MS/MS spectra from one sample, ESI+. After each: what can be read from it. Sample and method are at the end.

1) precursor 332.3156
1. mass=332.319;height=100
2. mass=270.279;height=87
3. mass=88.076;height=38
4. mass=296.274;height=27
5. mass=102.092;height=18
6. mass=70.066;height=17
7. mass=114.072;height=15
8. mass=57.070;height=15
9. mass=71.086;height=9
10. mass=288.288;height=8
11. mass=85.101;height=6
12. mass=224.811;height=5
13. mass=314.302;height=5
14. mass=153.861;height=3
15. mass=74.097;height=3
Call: Low-mass fragments fit 102.092 C5H12NO+, 88.076 C4H10NO+, 85.101 C6H13+, 71.086 C5H11+, 70.066 C4H8N+, 57.070 C4H9+. Commonly read as 70.066 (proline immonium), though other structures fit. RT 306 s.

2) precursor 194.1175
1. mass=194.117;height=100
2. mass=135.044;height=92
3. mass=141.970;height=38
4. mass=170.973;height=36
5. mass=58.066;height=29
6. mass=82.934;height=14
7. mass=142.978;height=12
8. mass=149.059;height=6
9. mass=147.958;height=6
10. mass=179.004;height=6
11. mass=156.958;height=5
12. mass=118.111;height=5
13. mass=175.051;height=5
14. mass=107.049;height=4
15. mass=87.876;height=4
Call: Ion formula C11H16NO2+; adduct and structure open. This scan alone may not settle the call. (p = 0.98). RT 307 s.
Annotated peaks: m/z 194.117 precursor | m/z 149.059 C9H9O2+ loss of C2H7N | m/z 135.044 C8H7O2+ loss of C3H9N | m/z 107.049 C7H7O+ loss of C4H9NO | m/z 58.066 C3H8N+

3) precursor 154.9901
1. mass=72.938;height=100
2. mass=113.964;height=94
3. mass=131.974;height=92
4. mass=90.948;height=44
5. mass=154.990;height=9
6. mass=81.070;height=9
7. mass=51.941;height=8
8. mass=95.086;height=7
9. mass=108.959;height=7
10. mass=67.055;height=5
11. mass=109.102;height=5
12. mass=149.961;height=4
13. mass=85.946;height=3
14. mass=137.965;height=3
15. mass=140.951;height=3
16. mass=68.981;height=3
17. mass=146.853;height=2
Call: Reads as inorganic or metal-containing ion. (p = 0.80). RT 308 s.

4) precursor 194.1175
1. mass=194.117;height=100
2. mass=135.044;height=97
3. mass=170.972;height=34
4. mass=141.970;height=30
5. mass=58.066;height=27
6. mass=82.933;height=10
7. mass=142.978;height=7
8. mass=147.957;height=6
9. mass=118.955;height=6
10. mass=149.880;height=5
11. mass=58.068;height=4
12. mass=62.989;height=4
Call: Ion formula C11H16NO2+; adduct and structure open. This scan alone may not settle the call. (p = 0.98). RT 312 s.
Annotated peaks: m/z 194.117 precursor | m/z 135.044 C8H7O2+ loss of C3H9N | m/z 58.066 C3H8N+

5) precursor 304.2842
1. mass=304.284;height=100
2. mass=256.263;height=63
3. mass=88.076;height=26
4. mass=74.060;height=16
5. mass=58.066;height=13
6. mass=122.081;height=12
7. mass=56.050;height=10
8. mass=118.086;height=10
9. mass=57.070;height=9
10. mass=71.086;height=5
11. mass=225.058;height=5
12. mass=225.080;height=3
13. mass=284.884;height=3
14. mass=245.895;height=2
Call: [M+H]+ of C17H37NO3; a weak lead is N,N-bis(2-hydroxyethyl)tridecan-1-amine oxide, CCCCCCCCCCCCC[N+]([O-])(CCO)CCO or something close to it. Likely class: Organonitrogen compounds. (p = 0.55). RT 313 s.
Annotated peaks: m/z 304.284 precursor | m/z 256.263 C16H34NO+ loss of CH4O2 | m/z 122.081 C4H12NO3+ | m/z 118.086 C5H12NO2+ | m/z 88.076 C4H10NO+ | m/z 74.060 C3H8NO+ | m/z 71.086 C5H11+ | m/z 58.066 C3H8N+ | m/z 57.070 C4H9+ | m/z 56.050 C3H6N+
Structure candidates for C17H37NO3 [M+H]+, most likely first: N,N-bis(2-hydroxyethyl)tridecan-1-amine oxide, CCCCCCCCCCCCC[N+]([O-])(CCO)CCO, p=0.55 | none of these, p=0.45

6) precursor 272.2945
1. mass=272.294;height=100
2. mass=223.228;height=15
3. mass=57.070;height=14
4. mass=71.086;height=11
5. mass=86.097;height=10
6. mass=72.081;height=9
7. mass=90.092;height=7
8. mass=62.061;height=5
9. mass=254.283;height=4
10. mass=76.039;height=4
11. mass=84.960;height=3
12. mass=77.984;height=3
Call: Ion formula C17H38NO+; adduct and structure open. (p = 0.97). RT 320 s.
Annotated peaks: m/z 272.294 precursor | m/z 90.092 C4H12NO+ | m/z 86.097 C5H12N+ | m/z 72.081 C4H10N+ | m/z 71.086 C5H11+ | m/z 62.061 C2H8NO+ | m/z 57.070 C4H9+
Structure candidates for C17H37NO [M+H]+, most likely first: CCCCCCCCCCCCCN(O)CCCC, p=0.11 | N-butyl-N-(11-methyldodecyl)hydroxylamine, CCCCN(O)CCCCCCCCCCC(C)C, p=0.05 | N-hexadecyl-N-methylhydroxylamine, CCCCCCCCCCCCCCCCN(C)O, p=0.04 | none of these, p=0.80

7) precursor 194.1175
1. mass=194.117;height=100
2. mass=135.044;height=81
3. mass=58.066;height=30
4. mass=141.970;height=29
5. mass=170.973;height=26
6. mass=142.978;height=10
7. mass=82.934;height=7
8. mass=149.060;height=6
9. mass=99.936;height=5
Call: Ion formula C11H16NO2+; adduct and structure open. This scan alone may not settle the call. (p = 0.98). RT 320 s.
Annotated peaks: m/z 194.117 precursor | m/z 149.060 C9H9O2+ loss of C2H7N | m/z 135.044 C8H7O2+ loss of C3H9N | m/z 58.066 C3H8N+

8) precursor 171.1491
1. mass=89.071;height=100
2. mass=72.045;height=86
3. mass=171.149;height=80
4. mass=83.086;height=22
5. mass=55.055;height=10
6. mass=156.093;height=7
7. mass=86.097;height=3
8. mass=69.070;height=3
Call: C9H19N2O+; most likely C9H18N2O as [M+H]+. No structure assigned. (p = 0.90). RT 320 s.
Annotated peaks: m/z 171.149 precursor | m/z 89.071 C3H9N2O+ loss of C6H10 | m/z 83.086 C6H11+ loss of C3H8N2O | m/z 72.045 C3H6NO+ loss of C6H13N | m/z 55.055 C4H7+
Structure candidates for C9H18N2O [M+H]+, most likely first: 3-Cyclohexyl-1,1-dimethylurea, CN(C)C(=O)NC1CCCCC1, p=0.28 | none of these, p=0.72

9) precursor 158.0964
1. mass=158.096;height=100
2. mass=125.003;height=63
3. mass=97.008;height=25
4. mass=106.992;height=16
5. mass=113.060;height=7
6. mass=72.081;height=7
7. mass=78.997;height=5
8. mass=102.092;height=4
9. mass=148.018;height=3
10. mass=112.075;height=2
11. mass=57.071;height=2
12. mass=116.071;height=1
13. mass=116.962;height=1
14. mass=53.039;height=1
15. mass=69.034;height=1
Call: Not annotated. RT 321 s.

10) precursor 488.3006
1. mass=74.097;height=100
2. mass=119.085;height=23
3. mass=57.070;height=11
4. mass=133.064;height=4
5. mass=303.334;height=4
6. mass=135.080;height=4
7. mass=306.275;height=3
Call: Tentative composition C28H42NO6+. This scan alone may not settle the call. (p = 0.72). RT 321 s.
Annotated peaks: m/z 135.080 C9H11O+ | m/z 133.064 C9H9O+ | m/z 119.085 C9H11+ | m/z 74.097 C4H12N+ | m/z 57.070 C4H9+

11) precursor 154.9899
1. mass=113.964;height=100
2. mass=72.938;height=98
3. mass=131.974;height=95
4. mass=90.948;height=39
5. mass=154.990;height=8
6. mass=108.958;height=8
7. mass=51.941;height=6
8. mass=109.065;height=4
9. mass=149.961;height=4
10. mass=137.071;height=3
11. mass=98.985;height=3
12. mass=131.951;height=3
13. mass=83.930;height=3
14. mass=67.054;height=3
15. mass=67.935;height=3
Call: Reads as inorganic or metal-containing ion. (p = 0.80). RT 323 s.

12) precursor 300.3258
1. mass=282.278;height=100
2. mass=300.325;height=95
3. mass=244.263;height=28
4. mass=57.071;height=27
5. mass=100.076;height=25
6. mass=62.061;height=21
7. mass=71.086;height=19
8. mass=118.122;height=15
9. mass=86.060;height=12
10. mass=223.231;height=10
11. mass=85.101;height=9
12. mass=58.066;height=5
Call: C19H42NO+; most likely C19H41NO as [M+H]+. No structure assigned. RT 325 s.

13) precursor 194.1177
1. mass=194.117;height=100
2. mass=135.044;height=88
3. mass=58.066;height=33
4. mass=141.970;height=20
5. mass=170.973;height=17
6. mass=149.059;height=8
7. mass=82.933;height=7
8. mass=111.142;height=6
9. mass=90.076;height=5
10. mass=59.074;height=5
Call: C11H16NO2+; most likely C11H15NO2 as [M+H]+. No structure assigned. This scan alone may not settle the call. (p = 0.86). RT 325 s.
Annotated peaks: m/z 194.117 precursor | m/z 149.059 C9H9O2+ loss of C2H7N | m/z 135.044 C8H7O2+ loss of C3H9N | m/z 58.066 C3H8N+
Structure candidates for C11H15NO2 [M+H]+, most likely first: 1,3-Benzodioxolylbutanamine, CCC(N)Cc1ccc2c(c1)OCO2, p=0.09 | CNC(C)Cc1cccc(C(=O)O)c1 (in silico), p=0.07 | 3-[[ethyl(methyl)amino]methyl]benzoic acid, CCN(C)Cc1cccc(C(=O)O)c1, p=0.03 | none of these, p=0.81

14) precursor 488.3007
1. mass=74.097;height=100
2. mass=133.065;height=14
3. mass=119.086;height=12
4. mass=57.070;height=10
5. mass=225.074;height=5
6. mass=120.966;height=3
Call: Tentative composition C28H42NO6+. This scan alone may not settle the call. (p = 0.79). RT 326 s.
Annotated peaks: m/z 133.065 C9H9O+ | m/z 119.086 C9H11+ | m/z 74.097 C4H12N+ | m/z 57.070 C4H9+

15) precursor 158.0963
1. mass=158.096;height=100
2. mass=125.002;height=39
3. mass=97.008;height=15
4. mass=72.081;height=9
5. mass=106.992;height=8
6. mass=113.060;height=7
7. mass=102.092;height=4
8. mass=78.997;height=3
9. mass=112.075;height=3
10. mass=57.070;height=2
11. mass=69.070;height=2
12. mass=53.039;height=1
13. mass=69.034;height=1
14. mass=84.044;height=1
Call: Tentative composition C11H12N+. Possibly formed in the source. RT 326 s.

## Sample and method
Organism: Escherichia coli
Acquired on: Q Exactive HF
Preparation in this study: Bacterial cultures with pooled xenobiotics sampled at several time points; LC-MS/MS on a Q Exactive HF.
This injection: method: Q Exactive HF; time: time point 0
Study: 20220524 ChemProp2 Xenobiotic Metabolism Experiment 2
